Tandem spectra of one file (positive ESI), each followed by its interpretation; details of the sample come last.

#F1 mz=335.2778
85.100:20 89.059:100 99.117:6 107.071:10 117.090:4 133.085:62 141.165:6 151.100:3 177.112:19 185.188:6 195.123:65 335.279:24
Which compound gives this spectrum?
[M+H]+ of C18H38O5; a weak lead is 2-[2-[2-(2-decoxyethoxy)ethoxy]ethoxy]ethanol, CCCCCCCCCCOCCOCCOCCOCCO or something close to it. Confidence 0.55. Retention 4.2 min.
Candidates for C18H38O5 [M+H]+, with the chance of each: 2-[2-[2-(2-decoxyethoxy)ethoxy]ethoxy]ethanol, CCCCCCCCCCOCCOCCOCCOCCO: 0.55 | 2-[2-[2-[2-(3-methylnonoxy)ethoxy]ethoxy]ethoxy]ethanol, CCCCCCC(C)CCOCCOCCOCCOCCO: 0.06 | 2-[2-[2-[2-(2-methylnonoxy)ethoxy]ethoxy]ethoxy]ethanol, CCCCCCCC(C)COCCOCCOCCOCCO: 0.03 | none of these: 0.36
Fragment ions: m/z 85.100 C6H13+ | m/z 99.117 C7H15+ | m/z 107.071 C4H11O3+ | m/z 195.123 C8H19O5+ | m/z 335.279 C18H39O5+ (precursor)

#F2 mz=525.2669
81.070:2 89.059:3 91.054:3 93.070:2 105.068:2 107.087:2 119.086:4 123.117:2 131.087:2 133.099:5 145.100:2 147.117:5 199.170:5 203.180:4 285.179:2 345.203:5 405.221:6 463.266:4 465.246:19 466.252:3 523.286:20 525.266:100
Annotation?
Tentative composition C25H42NaO10+. A better scan would help confirm this. Confidence 0.73. Retention 4.0 min.
Fragment ions: m/z 81.070 C6H9+ | m/z 89.059 C4H9O2+ | m/z 91.054 C7H7+ | m/z 93.070 C7H9+ | m/z 123.117 C9H15+ | m/z 145.100 C11H13+ | m/z 147.117 C11H15+ | m/z 199.170 C12H23O2+ | m/z 203.180 C15H23+ | m/z 345.203 C19H30NaO4+ | m/z 405.221 C21H34NaO6+ | m/z 463.266 C24H40NaO7+ | m/z 465.246 C23H38NaO8+ | m/z 525.266 C25H42NaO10+ (precursor)

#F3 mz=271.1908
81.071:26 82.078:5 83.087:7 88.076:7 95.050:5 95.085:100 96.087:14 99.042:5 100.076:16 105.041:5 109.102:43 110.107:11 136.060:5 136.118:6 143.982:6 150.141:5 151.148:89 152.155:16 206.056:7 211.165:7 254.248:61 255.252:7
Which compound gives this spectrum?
Likely formula C15H26O4 ([M+H]+, ion C15H27O4+). A better scan would help confirm this. Confidence 0.84. Retention 4.1 min.
Fragment ions: m/z 95.050 C6H7O+ | m/z 95.085 C7H11+ | m/z 151.148 C11H19+

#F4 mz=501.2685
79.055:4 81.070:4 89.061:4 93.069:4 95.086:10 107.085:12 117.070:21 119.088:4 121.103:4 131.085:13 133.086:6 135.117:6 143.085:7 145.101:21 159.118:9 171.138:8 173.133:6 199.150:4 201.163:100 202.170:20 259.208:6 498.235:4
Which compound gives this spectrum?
Likely formula C25H40O10 ([M+H]+, ion C25H41O10+). Confidence 0.79. Retention 3.8 min.
Fragment ions: m/z 79.055 C6H7+ | m/z 93.069 C7H9+ | m/z 95.086 C7H11+ | m/z 107.085 C8H11+ | m/z 117.070 C9H9+ | m/z 131.085 C10H11+ | m/z 133.086 C6H13O3+ | m/z 135.117 C10H15+ | m/z 143.085 C11H11+ | m/z 145.101 C11H13+ | m/z 171.138 C10H19O2+ | m/z 173.133 C13H17+ | m/z 201.163 C15H21+ | m/z 202.170 C15H22+•

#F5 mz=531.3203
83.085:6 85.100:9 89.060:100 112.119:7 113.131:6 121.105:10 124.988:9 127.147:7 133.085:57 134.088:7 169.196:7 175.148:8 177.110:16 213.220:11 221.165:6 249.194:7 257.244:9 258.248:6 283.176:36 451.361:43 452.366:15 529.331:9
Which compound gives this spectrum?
[M+H]+ of C24H50O10S; a weak lead is CCCCCCCCCCCCOCCOCCOCCOCCOCCOCCOS(=O)(=O)O or something close to it. Confidence 0.54. Retention 3.7 min.
Candidates for C24H50O10S [M+H]+, with the chance of each: CCCCCCCCCCCCOCCOCCOCCOCCOCCOCCOS(=O)(=O)O: 0.54 | none of these: 0.46
Fragment ions: m/z 83.085 C6H11+ | m/z 89.060 C4H9O2+ | m/z 127.147 C9H19+ | m/z 133.085 C6H13O3+ | m/z 175.148 C13H19+ | m/z 213.220 C14H29O+ | m/z 283.176 C12H27O7+ | m/z 451.361 C24H51O7+

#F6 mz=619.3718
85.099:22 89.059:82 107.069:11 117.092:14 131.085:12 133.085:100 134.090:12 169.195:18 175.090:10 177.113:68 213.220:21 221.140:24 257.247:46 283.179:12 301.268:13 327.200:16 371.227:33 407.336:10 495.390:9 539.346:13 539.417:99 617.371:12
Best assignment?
Likely formula C28H58O12S ([M+H]+, ion C28H59O12S+). Confidence 0.79. Retention 3.8 min.
Candidates for C28H58O12S [M+H]+, with the chance of each: CCCCCCCCCCCCOCCOCCOCCOCCOCCOCCOCCOCCOS(=O)(=O)O: 0.49 | none of these: 0.51
Fragment ions: m/z 89.059 C4H9O2+ | m/z 107.069 C4H11O3+ | m/z 131.085 C10H11+ | m/z 133.085 C6H13O3+ | m/z 169.195 C12H25+ | m/z 177.113 C8H17O4+ | m/z 213.220 C14H29O+ | m/z 257.247 C16H33O2+ | m/z 371.227 C16H35O9+ | m/z 495.390 C26H55O8+ | m/z 539.417 C28H59O9+

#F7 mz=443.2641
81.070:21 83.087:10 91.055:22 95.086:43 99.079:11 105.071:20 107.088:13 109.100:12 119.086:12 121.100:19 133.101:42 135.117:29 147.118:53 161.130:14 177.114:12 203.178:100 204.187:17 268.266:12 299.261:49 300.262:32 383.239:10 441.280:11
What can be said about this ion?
Tentative composition C23H39O8+. Confidence 0.56. Retention 4.1 min.
Candidates for C23H38O8 [M+H]+, with the chance of each: Cochliobolin E, CC(=O)OCC1C2C(COC3OC(CO)C(O)C(O)C3O)=C(C)C1(C)CCC2C(C)C: 0.11 | none of these: 0.89
Fragment ions: m/z 81.070 C6H9+ | m/z 91.055 C7H7+ | m/z 95.086 C7H11+ | m/z 119.086 C9H11+ | m/z 121.100 C9H13+ | m/z 133.101 C10H13+ | m/z 135.117 C10H15+ | m/z 147.118 C11H15+ | m/z 203.178 C15H23+ | m/z 204.187 C15H24+•

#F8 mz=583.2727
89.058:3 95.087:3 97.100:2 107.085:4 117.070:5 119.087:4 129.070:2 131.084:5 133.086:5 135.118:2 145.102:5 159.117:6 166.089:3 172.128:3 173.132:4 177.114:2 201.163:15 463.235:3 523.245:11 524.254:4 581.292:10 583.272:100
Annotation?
Tentative composition C27H44NaO12+. A better scan would help confirm this. Retention 3.8 min.

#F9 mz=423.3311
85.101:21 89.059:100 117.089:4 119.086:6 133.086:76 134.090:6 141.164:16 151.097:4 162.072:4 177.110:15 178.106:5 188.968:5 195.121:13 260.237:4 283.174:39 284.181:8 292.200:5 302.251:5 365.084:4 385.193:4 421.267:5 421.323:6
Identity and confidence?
[M+H]+ of C22H46O7; a weak lead is CCCCCCCCCCOCCOCCOCCOCCOCCOCCO or something close to it. Confidence 0.60. Retention 4.1 min.
Candidates for C22H46O7 [M+H]+, with the chance of each: CCCCCCCCCCOCCOCCOCCOCCOCCOCCO: 0.60 | CCCCCC(CCC)COCCOCCOCCOCCOCCOCCO: 0.05 | none of these: 0.35
Fragment ions: m/z 85.101 C6H13+ | m/z 89.059 C4H9O2+ | m/z 119.086 C9H11+ | m/z 133.086 C6H13O3+ | m/z 141.164 C10H21+ | m/z 195.121 C8H19O5+ | m/z 283.174 C12H27O7+

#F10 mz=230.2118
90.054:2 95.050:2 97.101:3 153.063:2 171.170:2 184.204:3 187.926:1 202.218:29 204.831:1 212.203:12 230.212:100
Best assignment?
The ion is C13H28NO2+. A better scan would help confirm this. Retention 3.7 min.

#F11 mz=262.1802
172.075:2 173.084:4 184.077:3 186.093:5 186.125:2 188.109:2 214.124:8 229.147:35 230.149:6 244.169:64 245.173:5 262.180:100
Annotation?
Likely formula C16H23NO2 ([M+H]+, ion C16H24NO2+). A better scan would help confirm this. Confidence 0.79. Retention 4.1 min.
Fragment ions: m/z 244.169 C16H22NO+ | m/z 262.180 C16H24NO2+ (precursor)

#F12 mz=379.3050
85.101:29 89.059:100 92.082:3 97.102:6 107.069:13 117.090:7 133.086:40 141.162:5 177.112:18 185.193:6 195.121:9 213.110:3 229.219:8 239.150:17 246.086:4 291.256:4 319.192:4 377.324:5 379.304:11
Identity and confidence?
Likely formula C20H42O6 ([M+H]+, ion C20H43O6+). Confidence 0.93. Retention 4.2 min.
Candidates for C20H42O6 [M+H]+, with the chance of each: 2-[2-[2-[2-(2-decoxyethoxy)ethoxy]ethoxy]ethoxy]ethanol, CCCCCCCCCCOCCOCCOCCOCCOCCO: 0.30 | CCCCCCCCC(C)OCCOCCOCCOCCOCCO: 0.17 | CCCCCCC(C)CCOCCOCCOCCOCCOCCO: 0.04 | none of these: 0.49
Fragment ions: m/z 85.101 C6H13+ | m/z 89.059 C4H9O2+ | m/z 97.102 C7H13+ | m/z 107.069 C4H11O3+ | m/z 117.090 C6H13O2+ | m/z 133.086 C6H13O3+ | m/z 177.112 C8H17O4+ | m/z 195.121 C8H19O5+ | m/z 379.304 C20H43O6+ (precursor)

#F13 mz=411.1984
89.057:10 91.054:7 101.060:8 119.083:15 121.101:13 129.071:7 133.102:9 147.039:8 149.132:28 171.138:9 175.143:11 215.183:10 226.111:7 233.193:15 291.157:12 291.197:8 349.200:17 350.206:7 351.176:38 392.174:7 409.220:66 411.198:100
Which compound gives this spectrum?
Tentative composition C19H32NaO8+. Retention 3.6 min.

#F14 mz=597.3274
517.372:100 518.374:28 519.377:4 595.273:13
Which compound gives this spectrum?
[M+Na]+ of C26H54O11S; a weak lead is CCCCCCCCCCCCOCCOCCOCCOCCOCCOCCOCCOS(=O)(=O)O or something close to it. This ion alone may not settle the call. Confidence 0.61. Retention 3.8 min.
Fragment ions: m/z 517.372 C26H54NaO8+

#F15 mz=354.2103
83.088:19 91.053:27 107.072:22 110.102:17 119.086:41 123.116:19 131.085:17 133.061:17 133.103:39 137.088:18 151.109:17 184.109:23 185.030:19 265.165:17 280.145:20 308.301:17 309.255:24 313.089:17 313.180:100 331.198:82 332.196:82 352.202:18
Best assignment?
By mass alone: 131.085 C10H11+, 123.116 C9H15+, 119.086 C9H11+, 91.053 C7H7+. Often a marker: 91.053 (benzyl or tropylium); isomers are possible. No confident formula. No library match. Retention 3.6 min.

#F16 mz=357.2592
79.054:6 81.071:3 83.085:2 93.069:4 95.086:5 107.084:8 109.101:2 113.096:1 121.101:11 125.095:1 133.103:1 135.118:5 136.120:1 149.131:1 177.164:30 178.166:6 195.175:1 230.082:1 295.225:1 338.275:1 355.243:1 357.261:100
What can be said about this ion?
By mass alone: 121.101 C9H13+, 109.101 C8H13+, 95.086 C7H11+, 83.085 C6H11+, 79.054 C6H7+. No confident formula. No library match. Retention 4.2 min.

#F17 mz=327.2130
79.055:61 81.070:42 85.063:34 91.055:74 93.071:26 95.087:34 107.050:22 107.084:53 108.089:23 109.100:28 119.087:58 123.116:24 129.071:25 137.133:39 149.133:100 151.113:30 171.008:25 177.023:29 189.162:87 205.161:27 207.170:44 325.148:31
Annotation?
By mass alone: 137.133 C10H17+, 123.116 C9H15+, 107.050 C7H7O+, 91.055 C7H7+, 81.070 C6H9+, 79.055 C6H7+. Often a marker: 91.055 (benzyl or tropylium); isomers are possible. No confident formula. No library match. Retention 3.7 min.

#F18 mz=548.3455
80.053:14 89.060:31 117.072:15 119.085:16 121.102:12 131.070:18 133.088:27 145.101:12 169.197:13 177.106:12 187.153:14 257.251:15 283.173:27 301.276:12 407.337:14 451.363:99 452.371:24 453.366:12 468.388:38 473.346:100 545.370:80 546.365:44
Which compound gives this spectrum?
Tentative composition C24H54NO10S+. This ion alone may not settle the call. Retention 3.7 min.

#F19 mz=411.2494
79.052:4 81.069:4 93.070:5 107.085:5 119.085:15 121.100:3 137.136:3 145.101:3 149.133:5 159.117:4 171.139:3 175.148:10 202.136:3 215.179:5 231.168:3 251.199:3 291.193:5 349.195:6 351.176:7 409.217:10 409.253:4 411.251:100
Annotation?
Tentative composition C24H36NaO4+. A better scan would help confirm this. Confidence 0.75. Retention 3.7 min.
Fragment ions: m/z 81.069 C6H9+ | m/z 93.070 C7H9+ | m/z 107.085 C8H11+ | m/z 119.085 C9H11+ | m/z 121.100 C9H13+ | m/z 145.101 C11H13+ | m/z 149.133 C11H17+ | m/z 159.117 C12H15+ | m/z 175.148 C13H19+ | m/z 202.136 C14H18O+• | m/z 215.179 C16H23+ | m/z 291.193 C16H28NaO3+ | m/z 411.251 C24H36NaO4+ (precursor)

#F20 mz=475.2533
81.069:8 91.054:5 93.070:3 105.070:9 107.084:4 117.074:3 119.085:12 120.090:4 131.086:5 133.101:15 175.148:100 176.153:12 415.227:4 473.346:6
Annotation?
Tentative composition C23H39O10+. A better scan would help confirm this. Confidence 0.59. Retention 3.7 min.
Fragment ions: m/z 81.069 C6H9+ | m/z 91.054 C7H7+ | m/z 105.070 C8H9+ | m/z 119.085 C9H11+ | m/z 131.086 C10H11+ | m/z 133.101 C10H13+ | m/z 175.148 C13H19+

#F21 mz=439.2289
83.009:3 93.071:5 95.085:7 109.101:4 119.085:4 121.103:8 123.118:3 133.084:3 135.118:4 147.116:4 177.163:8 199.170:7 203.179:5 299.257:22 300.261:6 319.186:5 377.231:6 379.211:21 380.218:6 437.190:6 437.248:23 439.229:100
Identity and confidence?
Likely formula C21H36O8 ([M+Na]+, ion C21H36NaO8+). Confidence 0.95. Retention 4.0 min.
Fragment ions: m/z 83.009 C2H4NaO2+ | m/z 93.071 C7H9+ | m/z 95.085 C7H11+ | m/z 109.101 C8H13+ | m/z 119.085 C9H11+ | m/z 147.116 C11H15+ | m/z 177.163 C13H21+ | m/z 199.170 C12H23O2+ | m/z 203.179 C15H23+ | m/z 299.257 C18H35O3+ | m/z 319.186 C17H28NaO4+ | m/z 377.231 C20H34NaO5+ | m/z 379.211 C21H31O6+ | m/z 439.229 C21H36NaO8+ (precursor)

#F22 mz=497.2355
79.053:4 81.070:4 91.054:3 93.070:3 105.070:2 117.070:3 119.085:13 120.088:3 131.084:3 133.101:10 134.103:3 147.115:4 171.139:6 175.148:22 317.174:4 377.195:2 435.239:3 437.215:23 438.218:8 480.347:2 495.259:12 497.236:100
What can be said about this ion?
Tentative composition C23H38NaO10+. Confidence 0.68. Retention 3.7 min.
Fragment ions: m/z 81.070 C6H9+ | m/z 91.054 C7H7+ | m/z 93.070 C7H9+ | m/z 105.070 C8H9+ | m/z 117.070 C9H9+ | m/z 119.085 C9H11+ | m/z 133.101 C10H13+ | m/z 171.139 C10H19O2+ | m/z 175.148 C13H19+ | m/z 437.215 C21H34NaO8+ | m/z 497.236 C23H38NaO10+ (precursor)

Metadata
Sample origin: Homo sapiens
Instrument: maXis
Preparation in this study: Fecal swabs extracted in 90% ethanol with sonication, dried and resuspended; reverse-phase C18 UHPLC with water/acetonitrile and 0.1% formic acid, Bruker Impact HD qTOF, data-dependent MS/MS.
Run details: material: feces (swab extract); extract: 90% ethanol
Dataset: AMG 500 09202016
